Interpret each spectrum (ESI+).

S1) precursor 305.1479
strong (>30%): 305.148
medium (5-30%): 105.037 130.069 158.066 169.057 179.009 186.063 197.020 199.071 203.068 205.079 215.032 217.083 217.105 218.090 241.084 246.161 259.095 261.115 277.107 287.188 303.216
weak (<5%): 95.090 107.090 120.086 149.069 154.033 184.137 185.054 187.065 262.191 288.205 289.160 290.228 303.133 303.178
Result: Formula: undetermined. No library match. RT 238 s.

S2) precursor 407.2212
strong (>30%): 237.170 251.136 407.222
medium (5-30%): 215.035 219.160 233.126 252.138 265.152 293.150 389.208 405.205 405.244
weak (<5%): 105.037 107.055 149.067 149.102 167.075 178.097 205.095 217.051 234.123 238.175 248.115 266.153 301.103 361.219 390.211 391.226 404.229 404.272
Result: Precursor loses H2O to 389.208. Candidate ion formulas, none certain: C18H35N2O6S+ (87% of fragment height). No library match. RT 247 s.

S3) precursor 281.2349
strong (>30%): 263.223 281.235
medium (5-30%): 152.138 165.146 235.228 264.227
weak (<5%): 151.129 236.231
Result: Precursor loses H2O to 263.223, CH2O2 to 235.228. Formula: undetermined. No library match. RT 246 s.

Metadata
Organism: Homo sapiens
Acquired on: impact
Clinical group: healthy
Method: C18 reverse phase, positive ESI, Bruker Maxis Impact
Material: feces
Extract: methanol-water (1:1)
Data set: SEED Grants - - Fecal
Keywords: GNPS, SEED Grants, Metabolomics, Fecal
Repository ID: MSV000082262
